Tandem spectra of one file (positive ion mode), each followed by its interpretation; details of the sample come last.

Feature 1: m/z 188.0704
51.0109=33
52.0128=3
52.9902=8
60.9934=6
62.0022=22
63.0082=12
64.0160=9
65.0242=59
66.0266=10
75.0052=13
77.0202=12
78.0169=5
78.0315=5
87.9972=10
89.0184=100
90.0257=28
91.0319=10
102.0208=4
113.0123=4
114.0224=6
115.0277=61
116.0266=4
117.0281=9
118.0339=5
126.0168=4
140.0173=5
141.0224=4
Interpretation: Ion formula C11H10NO2+; adduct and structure open. A better scan would help confirm this. Some main peaks are unassigned, so the spectrum may be mixed. Retention time: 1.3 min.

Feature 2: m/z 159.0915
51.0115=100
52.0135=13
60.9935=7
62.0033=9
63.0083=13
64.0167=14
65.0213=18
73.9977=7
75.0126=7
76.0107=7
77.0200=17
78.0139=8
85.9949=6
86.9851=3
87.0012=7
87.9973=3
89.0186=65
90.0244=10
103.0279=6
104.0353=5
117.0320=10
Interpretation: Ion formula C10H11N2+; adduct and structure open. A better scan would help confirm this. Some main peaks are unassigned, so the spectrum may be mixed. Retention time: 1.3 min.

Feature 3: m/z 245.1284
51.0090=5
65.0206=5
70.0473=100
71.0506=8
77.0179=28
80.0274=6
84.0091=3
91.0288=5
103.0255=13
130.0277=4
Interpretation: Tentative composition C14H17N2O2+. A better scan would help confirm this. Some main peaks are unassigned, so the spectrum may be mixed. Retention time: 1.3 min.

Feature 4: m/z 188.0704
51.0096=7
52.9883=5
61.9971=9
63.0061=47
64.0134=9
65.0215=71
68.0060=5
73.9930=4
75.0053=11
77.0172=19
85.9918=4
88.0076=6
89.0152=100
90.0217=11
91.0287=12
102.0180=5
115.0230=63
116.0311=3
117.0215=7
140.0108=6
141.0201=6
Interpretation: Ion formula C11H10NO2+; adduct and structure open. A better scan would help confirm this. Some main peaks are unassigned, so the spectrum may be mixed. Retention time: 1.3 min.

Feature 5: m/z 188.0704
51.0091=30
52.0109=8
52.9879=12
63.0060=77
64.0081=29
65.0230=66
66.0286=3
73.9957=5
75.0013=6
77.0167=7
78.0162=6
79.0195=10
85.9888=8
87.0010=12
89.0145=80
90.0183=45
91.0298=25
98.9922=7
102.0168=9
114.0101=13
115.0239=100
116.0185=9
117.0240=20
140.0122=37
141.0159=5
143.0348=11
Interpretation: Ion formula C11H10NO2+; adduct and structure open. A better scan would help confirm this. Some main peaks are unassigned, so the spectrum may be mixed. Retention time: 1.3 min.

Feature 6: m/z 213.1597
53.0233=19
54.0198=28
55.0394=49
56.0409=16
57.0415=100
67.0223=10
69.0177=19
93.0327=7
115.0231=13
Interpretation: Tentative composition C11H21N2O2+. A better scan would help confirm this. Some main peaks are unassigned, so the spectrum may be mixed. Retention time: 1.3 min.

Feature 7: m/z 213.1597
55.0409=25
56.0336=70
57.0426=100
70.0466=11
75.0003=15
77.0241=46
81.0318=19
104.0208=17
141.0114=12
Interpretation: Tentative composition C11H21N2O2+. A better scan would help confirm this. Some main peaks are unassigned, so the spectrum may be mixed. Retention time: 1.3 min.

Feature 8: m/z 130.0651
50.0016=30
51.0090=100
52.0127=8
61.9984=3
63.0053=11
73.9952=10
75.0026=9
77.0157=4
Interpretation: Likely Quinoline, c1ccc2ncccc2c1 (C9H7N, [M+H]+). Retention time: 1.3 min.
Peaks: m/z 50.0016 C3N+
Chance of each structure for C9H7N [M+H]+: Quinoline, c1ccc2ncccc2c1: 74%; Isoquinoline, c1ccc2cnccc2c1: 6%; none of these: 20%

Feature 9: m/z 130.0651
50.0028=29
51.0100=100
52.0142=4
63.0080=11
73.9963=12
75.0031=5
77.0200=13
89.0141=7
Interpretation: Likely Quinoline, c1ccc2ncccc2c1 (C9H7N, [M+H]+). Retention time: 1.3 min.
Peaks: m/z 50.0028 C3N+
Chance of each structure for C9H7N [M+H]+: Quinoline, c1ccc2ncccc2c1: 74%; Isoquinoline, c1ccc2cnccc2c1: 6%; none of these: 20%

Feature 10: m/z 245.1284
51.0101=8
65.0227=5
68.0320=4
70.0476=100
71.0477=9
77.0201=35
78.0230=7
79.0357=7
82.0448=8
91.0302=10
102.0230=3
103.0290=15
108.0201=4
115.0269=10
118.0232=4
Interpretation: Tentative composition C14H17N2O2+. A better scan would help confirm this. Some main peaks are unassigned, so the spectrum may be mixed. Retention time: 1.3 min.

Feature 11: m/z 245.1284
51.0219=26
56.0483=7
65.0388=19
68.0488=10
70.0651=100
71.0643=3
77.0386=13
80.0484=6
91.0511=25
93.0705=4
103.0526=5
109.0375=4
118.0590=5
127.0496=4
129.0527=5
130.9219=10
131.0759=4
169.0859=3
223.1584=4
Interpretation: [M+H]+ of C14H16N2O2; a weak lead is cyclo(L-Phe-D-Pro), O=C1NC(Cc2ccccc2)C(=O)N2CCCC12 or something close to it. Retention time: 1.3 min.
Peaks: m/z 51.0219 C4H3+; m/z 56.0483 C3H6N+; m/z 65.0388 C5H5+; m/z 68.0488 C4H6N+; m/z 70.0651 C4H8N+; m/z 77.0386 C6H5+; m/z 80.0484 C5H6N+; m/z 91.0511 C2H7N2O2+; m/z 103.0526 C8H7+
Chance of each structure for C14H16N2O2 [M+H]+: cyclo(L-Phe-D-Pro), O=C1NC(Cc2ccccc2)C(=O)N2CCCC12: 68%; none of these: 32%

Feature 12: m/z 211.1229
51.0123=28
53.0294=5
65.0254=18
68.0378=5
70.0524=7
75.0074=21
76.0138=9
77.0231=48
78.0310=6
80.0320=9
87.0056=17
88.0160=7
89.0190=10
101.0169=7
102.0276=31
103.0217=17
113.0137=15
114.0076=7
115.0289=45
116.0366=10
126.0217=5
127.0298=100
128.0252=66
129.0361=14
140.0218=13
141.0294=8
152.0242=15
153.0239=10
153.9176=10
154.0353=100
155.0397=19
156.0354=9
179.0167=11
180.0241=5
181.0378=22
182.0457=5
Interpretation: Ion formula C14H15N2+; adduct and structure open. A better scan would help confirm this. Some main peaks are unassigned, so the spectrum may be mixed. Retention time: 1.3 min.

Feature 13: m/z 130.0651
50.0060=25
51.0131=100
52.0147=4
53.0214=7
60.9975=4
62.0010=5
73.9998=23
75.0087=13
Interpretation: Ion formula C9H8N+; adduct and structure open. A better scan would help confirm this. Some main peaks are unassigned, so the spectrum may be mixed. Retention time: 1.3 min.

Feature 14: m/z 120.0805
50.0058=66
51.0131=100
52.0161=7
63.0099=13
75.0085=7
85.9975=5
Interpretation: Ion formula C8H10N+; adduct and structure open. A better scan would help confirm this. Some main peaks are unassigned, so the spectrum may be mixed. Retention time: 1.3 min.

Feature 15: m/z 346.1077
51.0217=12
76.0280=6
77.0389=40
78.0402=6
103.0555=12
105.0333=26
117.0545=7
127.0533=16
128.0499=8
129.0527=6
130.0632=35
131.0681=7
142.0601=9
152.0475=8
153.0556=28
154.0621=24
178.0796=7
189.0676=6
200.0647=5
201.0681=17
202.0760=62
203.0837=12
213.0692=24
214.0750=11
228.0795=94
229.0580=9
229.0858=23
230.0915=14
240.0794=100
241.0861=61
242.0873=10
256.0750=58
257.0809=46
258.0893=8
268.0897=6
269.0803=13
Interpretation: Reads as metal adduct ion. Retention time: 1.4 min.

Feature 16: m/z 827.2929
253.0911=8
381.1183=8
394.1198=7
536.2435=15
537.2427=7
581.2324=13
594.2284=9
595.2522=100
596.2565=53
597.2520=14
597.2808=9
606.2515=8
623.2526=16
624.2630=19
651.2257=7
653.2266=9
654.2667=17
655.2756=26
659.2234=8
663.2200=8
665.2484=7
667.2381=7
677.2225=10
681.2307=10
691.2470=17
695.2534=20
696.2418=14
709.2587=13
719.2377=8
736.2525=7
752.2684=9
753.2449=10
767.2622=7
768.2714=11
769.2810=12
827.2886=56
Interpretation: Mass differences fit C5H8O4 to 695.2534, C6H10O4 to 681.2307. Retention time: 1.4 min.

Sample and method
Source: Antarctic bacteria
MS platform: Agilent QTOF
Study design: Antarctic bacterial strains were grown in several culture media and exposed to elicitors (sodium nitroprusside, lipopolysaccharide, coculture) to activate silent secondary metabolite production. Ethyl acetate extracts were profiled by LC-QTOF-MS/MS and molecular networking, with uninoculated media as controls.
Medium: YES
Data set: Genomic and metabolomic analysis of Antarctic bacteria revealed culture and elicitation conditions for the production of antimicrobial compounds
